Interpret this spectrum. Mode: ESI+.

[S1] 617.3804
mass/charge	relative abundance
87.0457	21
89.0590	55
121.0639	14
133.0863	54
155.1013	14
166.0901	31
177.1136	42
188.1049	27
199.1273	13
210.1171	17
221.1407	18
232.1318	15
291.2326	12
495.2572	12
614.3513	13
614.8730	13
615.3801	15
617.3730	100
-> By mass alone: 133.0863 C6H13O3+, 89.0590 C4H9O2+. Possible markers: 133.0863 (polyethylene glycol unit), 89.0590 (polyethylene glycol unit). Elutes at 324 s.

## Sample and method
Mass spectrometer: maXis
Method: RP C18 LC-MS/MS positive, maXis qTOF
Run type: blank
Dataset: AMG 500 antibiotics 09222016
Tags: Fecal, American Gut, antibiotic
